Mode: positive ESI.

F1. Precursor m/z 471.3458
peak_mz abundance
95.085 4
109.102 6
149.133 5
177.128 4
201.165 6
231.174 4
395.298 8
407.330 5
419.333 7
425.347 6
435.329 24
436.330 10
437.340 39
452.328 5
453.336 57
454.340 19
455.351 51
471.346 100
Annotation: Peaks explained: 453.336 C30H45O3+, 435.329 C30H43O2+, 407.330 C29H43O+, 395.298 C27H39O2+, 201.165 C15H21+, 109.102 C8H13+. C30H47O4+; most likely C30H46O4 as [M+H]+. No structure assigned. Estimated probability 0.76. Eluted at 9.2 min.

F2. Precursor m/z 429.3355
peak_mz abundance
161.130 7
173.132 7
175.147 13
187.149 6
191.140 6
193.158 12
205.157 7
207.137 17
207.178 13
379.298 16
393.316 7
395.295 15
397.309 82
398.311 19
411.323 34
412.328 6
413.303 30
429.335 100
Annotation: C28H45O3+; most likely C28H44O3 as [M+H]+. No structure assigned. Estimated probability 0.84. Eluted at 9.3 min.

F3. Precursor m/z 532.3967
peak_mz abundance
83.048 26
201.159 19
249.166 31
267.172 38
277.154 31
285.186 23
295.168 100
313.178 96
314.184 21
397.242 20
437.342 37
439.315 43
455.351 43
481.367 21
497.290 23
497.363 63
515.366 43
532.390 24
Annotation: Ion formula probably C32H54NO5+. This ion alone may not settle the call. Estimated probability 0.73. Eluted at 9.4 min.

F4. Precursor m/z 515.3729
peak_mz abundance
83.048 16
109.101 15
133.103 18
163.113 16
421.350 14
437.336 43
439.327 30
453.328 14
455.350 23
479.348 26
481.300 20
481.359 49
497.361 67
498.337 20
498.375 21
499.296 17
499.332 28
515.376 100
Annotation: Ion formula probably C32H51O5+. Estimated probability 0.81. Eluted at 9.4 min.

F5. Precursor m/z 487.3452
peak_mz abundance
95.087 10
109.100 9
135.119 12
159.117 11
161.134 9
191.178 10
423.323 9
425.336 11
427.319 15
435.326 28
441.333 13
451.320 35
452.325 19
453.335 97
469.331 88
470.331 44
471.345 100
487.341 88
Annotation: Ion formula C30H47O5+; adduct and structure open. A better scan would help confirm this. Eluted at 9.4 min.

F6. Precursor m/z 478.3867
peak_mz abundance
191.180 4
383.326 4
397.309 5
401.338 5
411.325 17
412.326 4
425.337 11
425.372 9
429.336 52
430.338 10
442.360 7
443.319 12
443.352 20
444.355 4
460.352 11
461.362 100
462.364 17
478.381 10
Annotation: Ion formula probably C29H52NO4+. Estimated probability 0.57. Eluted at 9.4 min.

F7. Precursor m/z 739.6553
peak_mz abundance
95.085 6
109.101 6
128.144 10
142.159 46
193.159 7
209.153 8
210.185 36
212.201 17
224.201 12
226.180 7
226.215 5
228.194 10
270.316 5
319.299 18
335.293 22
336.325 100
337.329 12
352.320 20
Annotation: Formula candidates: C44H87N2O6+ 0.12. Low-mass fragments fit 142.159 C9H20N+, 128.144 C8H18N+. Eluted at 9.4 min.

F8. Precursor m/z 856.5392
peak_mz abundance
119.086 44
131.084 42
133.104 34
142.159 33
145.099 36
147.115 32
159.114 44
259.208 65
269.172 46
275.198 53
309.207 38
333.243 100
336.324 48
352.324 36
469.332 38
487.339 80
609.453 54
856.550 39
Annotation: Low-mass fragments fit 142.159 C9H20N+. Eluted at 9.5 min.

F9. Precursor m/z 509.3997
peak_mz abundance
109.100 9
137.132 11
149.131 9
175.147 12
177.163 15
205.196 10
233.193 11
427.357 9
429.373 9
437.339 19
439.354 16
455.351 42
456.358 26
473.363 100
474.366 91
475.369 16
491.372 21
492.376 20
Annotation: Precursor loses NH3 to 492.376, H2O + NH3 to 474.366. Eluted at 9.5 min.

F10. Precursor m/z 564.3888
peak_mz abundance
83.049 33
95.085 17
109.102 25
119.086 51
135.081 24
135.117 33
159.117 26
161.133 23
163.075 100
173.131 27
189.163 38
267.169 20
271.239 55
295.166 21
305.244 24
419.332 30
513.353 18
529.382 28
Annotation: Ion formula probably C32H54NO7+. A better scan would help confirm this. Estimated probability 0.68. Eluted at 9.5 min.

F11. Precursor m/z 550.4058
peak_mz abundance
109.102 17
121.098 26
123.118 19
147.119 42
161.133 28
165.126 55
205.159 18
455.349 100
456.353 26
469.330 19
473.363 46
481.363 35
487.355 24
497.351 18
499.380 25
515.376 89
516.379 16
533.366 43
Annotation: C32H56NO6+; most likely C32H52O6 as [M+NH4]+. No structure assigned. A better scan would help confirm this. Estimated probability 0.82. Eluted at 9.5 min.

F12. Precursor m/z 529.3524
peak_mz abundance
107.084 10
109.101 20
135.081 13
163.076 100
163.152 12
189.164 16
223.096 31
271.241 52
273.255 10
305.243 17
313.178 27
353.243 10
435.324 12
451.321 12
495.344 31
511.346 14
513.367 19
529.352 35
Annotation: Ion formula probably C32H49O6+. A better scan would help confirm this. Estimated probability 0.77. Eluted at 9.5 min.

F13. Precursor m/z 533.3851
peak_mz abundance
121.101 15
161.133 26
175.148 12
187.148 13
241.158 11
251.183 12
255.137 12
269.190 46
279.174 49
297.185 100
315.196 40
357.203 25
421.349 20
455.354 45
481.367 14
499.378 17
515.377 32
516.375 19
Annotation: Main product ions: 515.377 C32H51O5+, 455.354 C30H47O3+, 315.196 C20H27O3+, 279.174 C20H23O+, 269.190 C19H25O+, 187.148 C14H19+. Ion formula probably C32H53O6+. Estimated probability 0.57. Eluted at 9.6 min.

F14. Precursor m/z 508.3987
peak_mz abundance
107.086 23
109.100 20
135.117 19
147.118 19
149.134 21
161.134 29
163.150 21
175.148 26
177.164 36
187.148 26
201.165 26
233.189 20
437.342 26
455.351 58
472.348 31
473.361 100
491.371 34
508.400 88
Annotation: Peaks explained: 491.371 C30H51O5+, 473.361 C30H49O4+, 455.351 C30H47O3+, 437.342 C30H45O2+, 187.148 C14H19+, 177.164 C13H21+. Ion formula probably C30H54NO5+. Estimated probability 0.62. Eluted at 9.6 min.

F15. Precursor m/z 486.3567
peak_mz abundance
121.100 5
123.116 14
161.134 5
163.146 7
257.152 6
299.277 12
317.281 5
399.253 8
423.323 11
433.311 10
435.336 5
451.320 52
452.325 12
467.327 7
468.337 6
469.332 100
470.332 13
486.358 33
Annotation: C30H48NO4+; most likely C30H44O4 as [M+NH4]+. No structure assigned. Estimated probability 0.90. Eluted at 9.6 min.

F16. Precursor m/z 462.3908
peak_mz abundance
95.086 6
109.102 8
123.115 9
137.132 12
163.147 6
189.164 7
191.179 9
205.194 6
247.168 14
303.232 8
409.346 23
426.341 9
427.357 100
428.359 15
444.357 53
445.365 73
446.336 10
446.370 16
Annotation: C29H52NO3+; most likely C29H48O3 as [M+NH4]+. No structure assigned. Estimated probability 0.85. Eluted at 9.7 min.

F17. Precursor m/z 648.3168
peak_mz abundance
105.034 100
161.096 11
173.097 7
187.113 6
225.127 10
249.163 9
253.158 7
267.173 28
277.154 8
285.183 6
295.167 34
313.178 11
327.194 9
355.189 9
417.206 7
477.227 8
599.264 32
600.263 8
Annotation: Ion formula probably C37H46NO9+. Estimated probability 0.57. Eluted at 9.7 min.

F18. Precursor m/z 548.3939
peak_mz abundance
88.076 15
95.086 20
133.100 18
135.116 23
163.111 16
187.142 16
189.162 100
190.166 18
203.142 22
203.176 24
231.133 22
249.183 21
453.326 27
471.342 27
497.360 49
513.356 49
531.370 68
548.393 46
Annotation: Main product ions: 531.370 C32H51O6+, 513.356 C32H49O5+. Ion formula probably C32H54NO6+. Estimated probability 0.57. Eluted at 9.8 min.

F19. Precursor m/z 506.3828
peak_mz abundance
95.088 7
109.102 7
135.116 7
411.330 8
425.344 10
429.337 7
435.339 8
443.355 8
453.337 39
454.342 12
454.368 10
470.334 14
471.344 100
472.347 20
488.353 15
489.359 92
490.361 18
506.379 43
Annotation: Ion formula probably C30H52NO5+. Estimated probability 0.75. Eluted at 9.8 min.

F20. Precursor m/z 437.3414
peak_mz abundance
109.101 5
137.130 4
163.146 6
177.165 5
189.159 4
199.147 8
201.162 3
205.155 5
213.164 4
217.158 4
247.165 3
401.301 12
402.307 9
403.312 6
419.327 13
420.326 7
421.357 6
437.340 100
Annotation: Ion formula probably C30H45O2+. Eluted at 9.8 min.

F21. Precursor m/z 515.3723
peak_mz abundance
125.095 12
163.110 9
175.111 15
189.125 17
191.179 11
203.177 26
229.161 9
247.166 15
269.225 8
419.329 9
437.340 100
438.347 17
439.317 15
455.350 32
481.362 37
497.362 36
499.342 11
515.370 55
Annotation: C32H51O5+; most likely C32H50O5 as [M+H]+. No structure assigned. Estimated probability 0.84. Eluted at 9.9 min.

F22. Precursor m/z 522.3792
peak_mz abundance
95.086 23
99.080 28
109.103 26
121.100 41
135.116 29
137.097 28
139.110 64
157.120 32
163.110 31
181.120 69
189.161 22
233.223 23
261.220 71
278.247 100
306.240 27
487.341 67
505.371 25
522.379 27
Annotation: C30H52NO6+; most likely C30H51NO6 as [M+H]+. No structure assigned. Estimated probability 0.80. Eluted at 9.9 min.

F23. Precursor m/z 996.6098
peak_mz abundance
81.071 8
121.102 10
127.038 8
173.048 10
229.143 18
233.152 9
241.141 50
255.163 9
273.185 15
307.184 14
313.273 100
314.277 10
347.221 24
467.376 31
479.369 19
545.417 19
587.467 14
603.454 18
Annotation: Low-mass fragments fit 81.071 C6H9+. Eluted at 9.9 min.

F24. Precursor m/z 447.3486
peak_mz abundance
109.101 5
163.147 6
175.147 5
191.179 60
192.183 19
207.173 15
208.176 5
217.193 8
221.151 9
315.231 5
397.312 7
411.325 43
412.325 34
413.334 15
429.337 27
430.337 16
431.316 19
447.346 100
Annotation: C28H47O4+; most likely C28H46O4 as [M+H]+. No structure assigned. Estimated probability 0.71. Eluted at 10.0 min.

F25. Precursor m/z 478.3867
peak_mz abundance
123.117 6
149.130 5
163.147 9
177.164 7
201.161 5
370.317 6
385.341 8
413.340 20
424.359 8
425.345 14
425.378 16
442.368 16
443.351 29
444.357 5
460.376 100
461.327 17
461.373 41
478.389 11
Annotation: Ion formula probably C29H52NO4+. Estimated probability 0.63. Eluted at 10.0 min.

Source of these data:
Source given for the study: eudicotyledons
MS platform: Maxis II q-TOF
Preparation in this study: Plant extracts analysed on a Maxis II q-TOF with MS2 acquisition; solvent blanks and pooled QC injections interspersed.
Dataset: Various plant parts
Keywords: Euphorbia, LC-MS
